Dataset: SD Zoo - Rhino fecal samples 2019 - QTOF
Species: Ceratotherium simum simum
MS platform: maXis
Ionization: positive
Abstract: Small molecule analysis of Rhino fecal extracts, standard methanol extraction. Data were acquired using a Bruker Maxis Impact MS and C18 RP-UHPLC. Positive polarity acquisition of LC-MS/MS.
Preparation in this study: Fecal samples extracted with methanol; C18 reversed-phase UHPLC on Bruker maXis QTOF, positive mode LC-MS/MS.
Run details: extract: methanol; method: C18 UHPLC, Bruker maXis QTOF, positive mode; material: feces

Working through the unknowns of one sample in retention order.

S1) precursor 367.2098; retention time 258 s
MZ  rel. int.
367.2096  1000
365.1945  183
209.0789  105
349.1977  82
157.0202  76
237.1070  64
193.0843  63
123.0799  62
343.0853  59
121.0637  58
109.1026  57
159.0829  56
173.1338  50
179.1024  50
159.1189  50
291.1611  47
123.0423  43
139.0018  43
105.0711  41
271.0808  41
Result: Composition C18H32NaO6+; not identified further. This scan alone may not settle the call.

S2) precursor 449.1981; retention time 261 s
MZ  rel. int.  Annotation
133.0651  1000  C9H9O+
145.0651  328  C10H9O+
239.1056  182  C16H15O2+
171.0798  141  C12H11O+
107.0509  121
134.0692  115
136.0623  112
265.1245  108  C18H17O2+
275.1095  99
146.0692  71
159.0805  61  C11H11O+
397.1491  54
121.0631  53
147.0802  51  C10H11O+
175.0767  51  C11H11O2+
142.0856  49
240.1098  47
293.1199  46
281.1158  46  C18H17O3+
187.0752  46  C12H11O2+
319.1310  44  C21H19O3+
415.1530  44  C26H23O5+ (CH6O lost)
160.0934  42
137.0564  41
183.0806  41  C13H11O+
413.1768  37
247.1055  36
263.1060  35
117.0711  35
115.0734  33
105.0694  32
266.1298  32
161.0589  31
223.0949  31
197.0934  29
157.0641  29
Result: C27H29O6+; most likely C27H28O6 as [M+H]+. No structure assigned. Estimated probability 0.85.

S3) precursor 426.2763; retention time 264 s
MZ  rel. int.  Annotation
301.1913  1000  C18H25N2O2+
426.2765  394  C25H36N3O3+ (precursor)
302.1963  203
300.1838  136
122.0993  110
272.1523  79
126.0911  75  C7H12NO+
237.1114  64
123.0420  58
303.1810  53
316.2150  49
101.0597  43  C5H9O2+
159.1197  43
144.1015  39
179.1040  39
170.1127  38
241.1723  37
119.0851  34
150.0907  33
81.0699  31
139.0778  31
410.2878  31
137.0960  30
134.0935  29
97.0987  28
301.1440  27
181.0835  27
367.1862  27
133.1009  25
285.1679  25
Result: Best ion formula, uncertain: C25H36N3O3+. Estimated probability 0.69.

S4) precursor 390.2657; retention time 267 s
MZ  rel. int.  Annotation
390.2662  1000  C23H36NO4+ (precursor)
272.2028  376  C18H26NO+
290.2107  247  C18H28NO2+
291.2234  98
101.0623  61
125.0600  53  C7H9O2+
135.0782  48
273.2108  46
271.1597  41
Result: C23H36NO4+; most likely C23H35NO4 as [M+H]+. No structure assigned. This scan alone may not settle the call. Estimated probability 0.70.

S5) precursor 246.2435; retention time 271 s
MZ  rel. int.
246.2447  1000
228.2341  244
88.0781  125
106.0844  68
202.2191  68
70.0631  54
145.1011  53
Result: Composition C14H32NO2+; not identified further. This scan alone may not settle the call.

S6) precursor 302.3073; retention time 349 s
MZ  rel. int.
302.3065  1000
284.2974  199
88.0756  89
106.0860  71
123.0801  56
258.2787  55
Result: Composition C18H40NO2+; not identified further.

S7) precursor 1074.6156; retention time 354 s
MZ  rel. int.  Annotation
1074.6129  1000  C56H84N9O10S+ (precursor)
588.3245  241
961.5201  237
701.4115  161
489.2529  154
962.5242  148
848.4446  105
589.3254  84
849.4475  83
1011.6264  64  C56H83N8O9+ (HNOS lost)
560.3284  62
897.5303  60
461.2559  60
1010.6260  58
702.4077  58
963.5366  57
898.5219  53
487.3069  53
490.2648  49
733.4486  49
933.5308  47
342.1823  44
508.2653  41
197.0786  39
374.2160  37
325.1291  36
120.0816  36  C8H10N+
586.3741  35
463.2805  34
491.2722  34
590.3328  34
964.5459  34
507.2683  33
785.4340  33
1047.6154  32
673.4062  32
Result: Composition C56H84N9O10S+; not identified further. This scan alone may not settle the call. Estimated probability 0.91.

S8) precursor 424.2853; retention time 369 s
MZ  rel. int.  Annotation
252.2702  1000  C17H34N+
270.2816  263
253.2743  149
424.2842  78  C20H43NO6P+ (precursor)
350.2434  56  C17H37NO4P+ (C3H6O2 lost)
406.2775  55
155.0104  53  C3H8O5P+
271.2846  43
223.0963  27
107.0889  26
179.0671  24
295.1566  23
137.0959  23
197.0779  22
193.0864  22
157.0196  20
Result: Best ion formula, uncertain: C20H43NO6P+. This scan alone may not settle the call. Estimated probability 0.71.

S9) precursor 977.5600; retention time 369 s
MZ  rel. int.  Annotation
977.5601  1000  C51H77N8O9S+ (precursor)
830.4879  432
358.2154  380
618.3371  327
211.1461  271
731.4207  271
949.5670  245
360.1943  243
261.1296  231
878.4938  194
471.2998  187
831.4860  185
521.2827  146
620.3543  145
443.3075  144
732.4311  144
913.5593  140
507.2687  123
619.3395  122
408.2039  118
621.3555  117
247.1470  111
864.4898  111
554.3398  106
183.1501  103  C10H19N2O+
457.2811  101
472.3026  96
851.5002  91
473.2779  91
332.2060  90
866.4956  86
212.1502  83
717.4089  82
766.4164  80
766.4839  80
477.2955  78
Result: [M+H]+ of C51H76N8O9S; a weak lead is Cyclolinopeptide E, CCC(C)C1NC(=O)C(Cc2ccccc2)NC(=O)C(C(C)CC)NC(=O)C2CCCN2C(=O)C(Cc2ccccc2)NC(=O)C(C(C)C)NC(=O)C(C(C)CC)NC(=O)C(CC[S+](C)[O-])NC1=O or something close to it. Estimated probability 0.52.
Candidates for C51H76N8O9S [M+H]+, with the chance of each: 0.30 CCC(C)C1N=C(O)C(Cc2ccccc2)N=C(O)C(CC(C)C)N=C(O)C2CCCN2C(=O)C(Cc2ccccc2)N=C(O)C(C(C)C)N=C(O)C(CC(C)C)N=C(O)C(CC[S+](C)[O-])N=C1O; 0.10 Cyclolinopeptide E, CCC(C)C1NC(=O)C(Cc2ccccc2)NC(=O)C(C(C)CC)NC(=O)C2CCCN2C(=O)C(Cc2ccccc2)NC(=O)C(C(C)C)NC(=O)C(C(C)CC)NC(=O)C(CC[S+](C)[O-])NC1=O; 0.60 other

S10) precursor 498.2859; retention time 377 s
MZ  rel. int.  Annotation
313.2765  1000  C19H37O3+
314.2800  259
123.0439  191
155.0122  173
237.1117  132
98.9850  101  H4O4P+
137.0586  101
326.2698  98  C19H36NO3+
123.0793  97  C8H11O+
181.0874  97
193.0827  89
173.0200  77  C3H10O6P+
139.0749  68  C8H11O2+
495.3511  65
137.1367  63
184.0744  59
307.1546  59
209.0811  58
255.1264  56
197.0777  56
311.1492  55
177.0922  51  C11H13O2+
111.0812  50  C7H11O+
267.1236  49  C14H19O5+
137.0999  47
279.1628  46
496.3465  46
88.0388  45  C3H6NO2+
81.0723  44
157.0157  44
367.1745  44
139.0089  44
393.2407  44  C19H38O6P+
179.0685  42
295.1479  41
223.0912  40
Result: Best ion formula, uncertain: C22H45NO9P+. Estimated probability 0.57.

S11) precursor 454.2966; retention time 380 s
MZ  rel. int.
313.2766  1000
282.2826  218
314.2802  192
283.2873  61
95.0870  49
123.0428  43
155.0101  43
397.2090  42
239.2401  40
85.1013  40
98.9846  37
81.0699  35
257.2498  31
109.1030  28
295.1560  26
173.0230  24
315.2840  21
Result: Composition C21H45NO7P+; not identified further. This scan alone may not settle the call.

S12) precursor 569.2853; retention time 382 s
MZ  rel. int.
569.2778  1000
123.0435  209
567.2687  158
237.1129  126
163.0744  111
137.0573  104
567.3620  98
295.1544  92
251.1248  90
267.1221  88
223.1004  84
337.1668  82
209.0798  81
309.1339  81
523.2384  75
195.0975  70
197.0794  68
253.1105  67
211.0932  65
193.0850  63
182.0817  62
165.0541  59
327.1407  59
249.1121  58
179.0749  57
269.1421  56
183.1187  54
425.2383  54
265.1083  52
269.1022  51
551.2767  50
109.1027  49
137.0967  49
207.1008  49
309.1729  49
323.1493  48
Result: Losses from the precursor: H2O to 551.2767.

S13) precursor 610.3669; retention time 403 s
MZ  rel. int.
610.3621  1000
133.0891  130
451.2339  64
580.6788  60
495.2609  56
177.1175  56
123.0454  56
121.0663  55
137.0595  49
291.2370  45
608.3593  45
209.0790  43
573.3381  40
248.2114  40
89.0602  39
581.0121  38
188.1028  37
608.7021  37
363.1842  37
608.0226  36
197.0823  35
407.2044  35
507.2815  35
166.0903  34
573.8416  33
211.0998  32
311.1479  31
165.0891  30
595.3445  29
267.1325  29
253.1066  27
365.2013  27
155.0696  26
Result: By mass alone: 89.0602 C4H9O2+.

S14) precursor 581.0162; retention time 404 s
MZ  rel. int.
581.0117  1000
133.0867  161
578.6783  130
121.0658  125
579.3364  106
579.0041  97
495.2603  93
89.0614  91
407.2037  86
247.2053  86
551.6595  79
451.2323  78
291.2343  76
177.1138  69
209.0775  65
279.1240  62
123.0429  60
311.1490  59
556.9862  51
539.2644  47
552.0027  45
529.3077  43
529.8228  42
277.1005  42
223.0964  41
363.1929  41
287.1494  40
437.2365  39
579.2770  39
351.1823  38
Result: By mass alone: 133.0867 C6H13O3+.

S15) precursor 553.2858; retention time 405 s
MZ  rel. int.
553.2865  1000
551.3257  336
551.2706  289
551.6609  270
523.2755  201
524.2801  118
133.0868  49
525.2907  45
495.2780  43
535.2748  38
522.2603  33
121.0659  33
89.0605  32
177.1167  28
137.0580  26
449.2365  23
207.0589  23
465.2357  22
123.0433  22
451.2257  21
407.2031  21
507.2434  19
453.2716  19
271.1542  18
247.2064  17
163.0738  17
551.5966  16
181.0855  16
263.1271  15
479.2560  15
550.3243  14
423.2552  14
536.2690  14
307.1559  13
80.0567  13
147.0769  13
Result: Losses from the precursor: H2O to 535.2748, CO to 525.2907, CH2O to 523.2755. By mass alone: 89.0605 C4H9O2+.

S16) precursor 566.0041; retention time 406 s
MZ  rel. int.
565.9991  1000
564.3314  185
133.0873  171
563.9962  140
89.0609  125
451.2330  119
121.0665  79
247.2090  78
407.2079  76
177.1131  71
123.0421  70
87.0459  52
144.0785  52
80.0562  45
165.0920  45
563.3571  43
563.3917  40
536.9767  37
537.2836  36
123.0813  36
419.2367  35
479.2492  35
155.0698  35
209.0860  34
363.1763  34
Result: By mass alone: 123.0813 C8H11O+, 89.0609 C4H9O2+.
